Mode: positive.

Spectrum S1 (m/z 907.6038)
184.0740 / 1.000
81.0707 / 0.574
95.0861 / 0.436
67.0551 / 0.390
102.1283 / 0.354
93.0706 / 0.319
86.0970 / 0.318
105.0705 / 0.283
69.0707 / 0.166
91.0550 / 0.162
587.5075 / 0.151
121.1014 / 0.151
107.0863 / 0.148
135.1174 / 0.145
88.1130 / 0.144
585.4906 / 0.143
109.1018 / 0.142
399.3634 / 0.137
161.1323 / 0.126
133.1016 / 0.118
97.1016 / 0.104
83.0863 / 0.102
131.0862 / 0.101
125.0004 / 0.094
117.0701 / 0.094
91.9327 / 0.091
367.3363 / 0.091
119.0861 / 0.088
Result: Small ions: 135.1174 C10H15+, 133.1016 C10H13+, 131.0862 C10H11+, 119.0861 C9H11+, 109.1018 C8H13+, 107.0863 C8H11+, 105.0705 C8H9+, 102.1283 C6H16N+, 97.1016 C7H13+, 95.0861 C7H11+, 93.0706 C7H9+, 91.0550 C7H7+, 88.1130 C5H14N+, 86.0970 C5H12N+, 83.0863 C6H11+, 81.0707 C6H9+, 69.0707 C5H9+, 67.0551 C5H7+. RT = 941 s

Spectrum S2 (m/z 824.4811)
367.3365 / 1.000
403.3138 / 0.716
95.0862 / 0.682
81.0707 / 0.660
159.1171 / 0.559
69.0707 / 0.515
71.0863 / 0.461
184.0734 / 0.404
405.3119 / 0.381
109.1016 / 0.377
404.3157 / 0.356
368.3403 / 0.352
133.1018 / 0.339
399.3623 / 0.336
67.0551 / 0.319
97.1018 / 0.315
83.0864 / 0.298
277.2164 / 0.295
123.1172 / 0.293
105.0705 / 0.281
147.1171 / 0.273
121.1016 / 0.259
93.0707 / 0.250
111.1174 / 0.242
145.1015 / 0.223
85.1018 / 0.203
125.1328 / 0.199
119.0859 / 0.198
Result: Small ions: 133.1018 C10H13+, 125.1328 C9H17+, 123.1172 C9H15+, 121.1016 C9H13+, 119.0859 C9H11+, 111.1174 C8H15+, 109.1016 C8H13+, 105.0705 C8H9+, 97.1018 C7H13+, 95.0862 C7H11+, 93.0707 C7H9+, 85.1018 C6H13+, 83.0864 C6H11+, 81.0707 C6H9+, 71.0863 C5H11+, 69.0707 C5H9+, 67.0551 C5H7+. RT = 941 s

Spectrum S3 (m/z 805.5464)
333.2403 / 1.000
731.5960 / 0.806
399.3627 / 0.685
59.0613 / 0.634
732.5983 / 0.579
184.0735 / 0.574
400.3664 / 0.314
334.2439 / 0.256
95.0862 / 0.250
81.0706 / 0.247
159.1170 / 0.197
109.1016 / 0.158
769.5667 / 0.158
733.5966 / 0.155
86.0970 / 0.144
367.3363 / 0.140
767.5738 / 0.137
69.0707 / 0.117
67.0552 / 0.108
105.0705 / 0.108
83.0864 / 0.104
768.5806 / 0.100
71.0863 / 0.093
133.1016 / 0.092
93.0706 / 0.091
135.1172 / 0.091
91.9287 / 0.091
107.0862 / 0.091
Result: Small ions: 133.1016 C10H13+, 109.1016 C8H13+, 107.0862 C8H11+, 105.0705 C8H9+, 95.0862 C7H11+, 93.0706 C7H9+, 86.0970 C5H12N+, 83.0864 C6H11+, 81.0706 C6H9+, 71.0863 C5H11+, 69.0707 C5H9+, 67.0552 C5H7+, 59.0613 C2H7N2+. RT = 942 s

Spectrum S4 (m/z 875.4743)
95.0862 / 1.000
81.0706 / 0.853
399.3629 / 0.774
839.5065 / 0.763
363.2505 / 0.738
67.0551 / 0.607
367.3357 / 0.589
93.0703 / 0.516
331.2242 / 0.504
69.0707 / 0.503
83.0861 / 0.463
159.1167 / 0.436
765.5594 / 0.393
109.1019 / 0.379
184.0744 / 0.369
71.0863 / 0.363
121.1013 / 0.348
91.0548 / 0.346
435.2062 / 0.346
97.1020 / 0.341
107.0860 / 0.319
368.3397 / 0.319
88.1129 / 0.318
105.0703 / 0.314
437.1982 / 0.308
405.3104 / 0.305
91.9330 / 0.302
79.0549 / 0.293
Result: Mass differences fit HCl to 839.5065. Small ions: 109.1019 C8H13+, 107.0860 C8H11+, 105.0703 C8H9+, 97.1020 C7H13+, 95.0862 C7H11+, 93.0703 C7H9+, 91.0548 C7H7+, 88.1129 C5H14N+, 83.0861 C6H11+, 81.0706 C6H9+, 79.0549 C6H7+, 71.0863 C5H11+, 69.0707 C5H9+, 67.0551 C5H7+. RT = 943 s

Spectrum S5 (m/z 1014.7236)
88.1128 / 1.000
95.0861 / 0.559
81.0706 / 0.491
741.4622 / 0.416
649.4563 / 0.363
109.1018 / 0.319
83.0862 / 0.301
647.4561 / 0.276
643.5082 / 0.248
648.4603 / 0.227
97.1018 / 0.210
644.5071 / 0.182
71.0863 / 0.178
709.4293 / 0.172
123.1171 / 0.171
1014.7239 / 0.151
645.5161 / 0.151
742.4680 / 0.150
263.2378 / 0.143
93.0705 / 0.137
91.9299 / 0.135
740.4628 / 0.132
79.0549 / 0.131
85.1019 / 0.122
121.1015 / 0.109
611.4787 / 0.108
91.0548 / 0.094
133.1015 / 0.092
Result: Small ions: 121.1015 C9H13+, 109.1018 C8H13+, 97.1018 C7H13+, 95.0861 C7H11+, 93.0705 C7H9+, 91.0548 C7H7+, 88.1128 C5H14N+, 85.1019 C6H13+, 83.0862 C6H11+, 81.0706 C6H9+, 79.0549 C6H7+, 71.0863 C5H11+. RT = 943 s

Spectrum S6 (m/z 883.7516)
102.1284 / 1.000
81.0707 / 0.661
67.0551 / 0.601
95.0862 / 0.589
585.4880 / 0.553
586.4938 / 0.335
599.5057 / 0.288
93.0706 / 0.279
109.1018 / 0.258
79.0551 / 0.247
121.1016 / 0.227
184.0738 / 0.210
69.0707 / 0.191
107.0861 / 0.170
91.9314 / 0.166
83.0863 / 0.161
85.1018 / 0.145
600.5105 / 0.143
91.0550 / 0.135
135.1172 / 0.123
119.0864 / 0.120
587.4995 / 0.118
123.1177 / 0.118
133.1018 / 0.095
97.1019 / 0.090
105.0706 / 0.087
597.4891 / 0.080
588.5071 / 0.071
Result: Best ion formula, uncertain: C55H99N2O6+. This ion alone may not settle the call. Estimated probability 0.67. RT = 944 s.
Fragment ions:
- 67.0551: C5H7+
- 69.0707: C5H9+
- 79.0551: C6H7+
- 81.0707: C6H9+
- 83.0863: C6H11+
- 85.1018: C6H13+
- 91.0550: C7H7+
- 93.0706: C7H9+
- 95.0862: C7H11+
- 97.1019: C7H13+
- 102.1284: C6H16N+
- 105.0706: C8H9+
- 107.0861: C8H11+
- 109.1018: C8H13+
- 119.0864: C9H11+
- 121.1016: C9H13+
- 123.1177: C9H15+
- 133.1018: C10H13+
- 135.1172: C10H15+

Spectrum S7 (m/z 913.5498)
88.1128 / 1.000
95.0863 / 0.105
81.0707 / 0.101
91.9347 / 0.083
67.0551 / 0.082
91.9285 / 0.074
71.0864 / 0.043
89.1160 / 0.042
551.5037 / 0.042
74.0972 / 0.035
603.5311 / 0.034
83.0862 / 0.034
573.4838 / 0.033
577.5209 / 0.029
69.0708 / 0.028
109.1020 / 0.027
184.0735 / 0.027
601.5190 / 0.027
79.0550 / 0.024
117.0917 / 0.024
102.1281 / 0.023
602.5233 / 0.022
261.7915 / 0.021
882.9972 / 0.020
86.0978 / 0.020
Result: Small ions: 95.0863 C7H11+, 88.1128 C5H14N+, 81.0707 C6H9+, 67.0551 C5H7+. RT = 944 s

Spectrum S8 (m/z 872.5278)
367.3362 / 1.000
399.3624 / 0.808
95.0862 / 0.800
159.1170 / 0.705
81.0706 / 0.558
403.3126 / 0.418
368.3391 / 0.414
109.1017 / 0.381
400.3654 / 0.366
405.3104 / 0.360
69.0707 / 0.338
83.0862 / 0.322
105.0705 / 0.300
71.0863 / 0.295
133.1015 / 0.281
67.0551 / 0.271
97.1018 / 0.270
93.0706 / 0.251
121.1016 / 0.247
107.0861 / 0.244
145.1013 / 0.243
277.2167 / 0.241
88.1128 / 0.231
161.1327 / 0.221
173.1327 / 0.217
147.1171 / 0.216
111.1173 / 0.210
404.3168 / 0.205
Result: Small ions: 121.1016 C9H13+, 111.1173 C8H15+, 109.1017 C8H13+, 107.0861 C8H11+, 105.0705 C8H9+, 97.1018 C7H13+, 95.0862 C7H11+, 93.0706 C7H9+, 88.1128 C5H14N+, 83.0862 C6H11+, 81.0706 C6H9+, 71.0863 C5H11+, 69.0707 C5H9+, 67.0551 C5H7+. RT = 945 s

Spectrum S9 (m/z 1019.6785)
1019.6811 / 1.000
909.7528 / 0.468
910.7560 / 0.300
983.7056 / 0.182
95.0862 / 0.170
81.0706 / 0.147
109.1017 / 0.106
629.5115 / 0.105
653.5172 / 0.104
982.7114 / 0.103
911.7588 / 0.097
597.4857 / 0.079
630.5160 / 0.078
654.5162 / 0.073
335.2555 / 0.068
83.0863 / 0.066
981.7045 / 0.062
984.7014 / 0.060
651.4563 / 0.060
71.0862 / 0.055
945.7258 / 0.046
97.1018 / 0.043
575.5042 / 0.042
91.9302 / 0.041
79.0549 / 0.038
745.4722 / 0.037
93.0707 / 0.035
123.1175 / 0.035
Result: Mass differences fit HCl to 983.7056. Small ions: 123.1175 C9H15+, 109.1017 C8H13+, 97.1018 C7H13+, 95.0862 C7H11+, 93.0707 C7H9+, 83.0863 C6H11+, 81.0706 C6H9+, 79.0549 C6H7+, 71.0862 C5H11+. RT = 947 s

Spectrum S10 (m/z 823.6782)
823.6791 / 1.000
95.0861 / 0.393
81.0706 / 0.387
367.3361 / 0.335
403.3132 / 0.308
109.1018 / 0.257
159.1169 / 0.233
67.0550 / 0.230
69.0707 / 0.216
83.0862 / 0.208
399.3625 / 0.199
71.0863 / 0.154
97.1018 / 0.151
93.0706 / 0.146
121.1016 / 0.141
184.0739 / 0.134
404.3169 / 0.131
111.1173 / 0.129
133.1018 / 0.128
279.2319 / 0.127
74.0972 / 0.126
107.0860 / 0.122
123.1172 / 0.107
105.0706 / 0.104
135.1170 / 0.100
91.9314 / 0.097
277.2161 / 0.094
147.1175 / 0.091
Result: Small ions: 147.1175 C11H15+, 133.1018 C10H13+, 123.1172 C9H15+, 121.1016 C9H13+, 111.1173 C8H15+, 109.1018 C8H13+, 107.0860 C8H11+, 105.0706 C8H9+, 97.1018 C7H13+, 95.0861 C7H11+, 93.0706 C7H9+, 83.0862 C6H11+, 81.0706 C6H9+, 74.0972 C4H12N+, 71.0863 C5H11+, 69.0707 C5H9+, 67.0550 C5H7+. RT = 947 s

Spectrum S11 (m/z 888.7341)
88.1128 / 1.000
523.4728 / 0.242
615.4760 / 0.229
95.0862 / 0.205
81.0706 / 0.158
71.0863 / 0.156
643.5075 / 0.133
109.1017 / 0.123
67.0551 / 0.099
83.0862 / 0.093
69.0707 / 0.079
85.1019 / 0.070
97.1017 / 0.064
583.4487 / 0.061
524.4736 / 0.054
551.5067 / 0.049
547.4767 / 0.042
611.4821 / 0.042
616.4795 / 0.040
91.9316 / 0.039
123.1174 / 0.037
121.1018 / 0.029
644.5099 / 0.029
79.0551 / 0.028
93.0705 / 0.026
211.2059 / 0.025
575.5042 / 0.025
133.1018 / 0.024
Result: Small ions: 109.1017 C8H13+, 97.1017 C7H13+, 95.0862 C7H11+, 88.1128 C5H14N+, 85.1019 C6H13+, 83.0862 C6H11+, 81.0706 C6H9+, 71.0863 C5H11+, 69.0707 C5H9+, 67.0551 C5H7+. RT = 947 s

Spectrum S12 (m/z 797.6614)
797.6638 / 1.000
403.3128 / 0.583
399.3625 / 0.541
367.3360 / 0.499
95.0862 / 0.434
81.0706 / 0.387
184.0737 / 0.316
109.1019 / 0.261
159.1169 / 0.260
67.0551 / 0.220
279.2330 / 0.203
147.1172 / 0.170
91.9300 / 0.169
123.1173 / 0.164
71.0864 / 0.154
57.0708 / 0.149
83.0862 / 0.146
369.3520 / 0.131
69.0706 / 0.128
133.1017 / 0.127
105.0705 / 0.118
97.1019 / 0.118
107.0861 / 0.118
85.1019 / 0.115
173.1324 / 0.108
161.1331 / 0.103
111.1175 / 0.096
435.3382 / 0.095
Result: Small ions: 161.1331 C12H17+, 133.1017 C10H13+, 123.1173 C9H15+, 111.1175 C8H15+, 109.1019 C8H13+, 107.0861 C8H11+, 105.0705 C8H9+, 97.1019 C7H13+, 95.0862 C7H11+, 85.1019 C6H13+, 83.0862 C6H11+, 81.0706 C6H9+, 71.0864 C5H11+, 69.0706 C5H9+, 67.0551 C5H7+, 57.0708 C4H9+. RT = 948 s

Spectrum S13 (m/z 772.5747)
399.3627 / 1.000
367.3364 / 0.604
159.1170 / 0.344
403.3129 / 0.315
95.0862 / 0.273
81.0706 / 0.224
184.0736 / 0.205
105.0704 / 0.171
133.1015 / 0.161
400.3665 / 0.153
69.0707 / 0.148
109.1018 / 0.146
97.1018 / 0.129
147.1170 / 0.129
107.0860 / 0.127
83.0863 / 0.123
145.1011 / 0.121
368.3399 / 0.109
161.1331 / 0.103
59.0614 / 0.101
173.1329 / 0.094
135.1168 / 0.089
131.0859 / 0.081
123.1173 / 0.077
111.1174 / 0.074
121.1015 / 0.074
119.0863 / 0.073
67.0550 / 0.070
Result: Small ions: 161.1331 C12H17+, 133.1015 C10H13+, 123.1173 C9H15+, 121.1015 C9H13+, 119.0863 C9H11+, 111.1174 C8H15+, 109.1018 C8H13+, 107.0860 C8H11+, 105.0704 C8H9+, 97.1018 C7H13+, 95.0862 C7H11+, 83.0863 C6H11+, 81.0706 C6H9+, 69.0707 C5H9+, 67.0550 C5H7+, 59.0614 C2H7N2+. RT = 948 s

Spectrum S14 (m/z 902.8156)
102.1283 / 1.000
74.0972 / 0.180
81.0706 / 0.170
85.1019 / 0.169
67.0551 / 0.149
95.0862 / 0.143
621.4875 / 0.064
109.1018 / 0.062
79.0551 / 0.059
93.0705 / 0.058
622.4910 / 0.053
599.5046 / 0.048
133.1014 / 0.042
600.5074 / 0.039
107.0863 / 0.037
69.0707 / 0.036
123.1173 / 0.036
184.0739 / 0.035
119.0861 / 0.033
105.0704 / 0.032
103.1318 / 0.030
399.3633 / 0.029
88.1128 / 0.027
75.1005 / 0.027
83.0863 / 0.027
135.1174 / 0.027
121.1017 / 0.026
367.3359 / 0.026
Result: Best ion formula, uncertain: C57H108NO6+. Estimated probability 0.82. RT = 950 s.
Fragment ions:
- 67.0551: C5H7+
- 79.0551: C6H7+
- 81.0706: C6H9+
- 85.1019: C6H13+
- 93.0705: C7H9+
- 95.0862: C7H11+
- 109.1018: C8H13+
- 133.1014: C10H13+

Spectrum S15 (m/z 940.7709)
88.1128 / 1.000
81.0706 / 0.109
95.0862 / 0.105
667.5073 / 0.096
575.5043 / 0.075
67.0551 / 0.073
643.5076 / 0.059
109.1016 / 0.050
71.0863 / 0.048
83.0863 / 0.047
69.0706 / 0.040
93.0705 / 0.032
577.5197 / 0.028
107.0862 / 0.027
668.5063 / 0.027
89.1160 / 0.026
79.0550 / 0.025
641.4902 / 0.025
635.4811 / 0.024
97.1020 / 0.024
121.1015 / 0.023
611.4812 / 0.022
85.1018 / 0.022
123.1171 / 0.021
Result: Best ion formula, uncertain: C57H107KNO6+. This ion alone may not settle the call. Estimated probability 0.52. RT = 950 s.
Fragment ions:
- 67.0551: C5H7+
- 69.0706: C5H9+
- 71.0863: C5H11+
- 81.0706: C6H9+
- 83.0863: C6H11+
- 88.1128: C5H14N+
- 95.0862: C7H11+
- 109.1016: C8H13+
- 575.5043: C37H67O4+
- 643.5076: C39H72KO4+
- 667.5073: C41H72KO4+

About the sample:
Sample origin: Homo sapiens
MS platform: Q-Exactive
Preparation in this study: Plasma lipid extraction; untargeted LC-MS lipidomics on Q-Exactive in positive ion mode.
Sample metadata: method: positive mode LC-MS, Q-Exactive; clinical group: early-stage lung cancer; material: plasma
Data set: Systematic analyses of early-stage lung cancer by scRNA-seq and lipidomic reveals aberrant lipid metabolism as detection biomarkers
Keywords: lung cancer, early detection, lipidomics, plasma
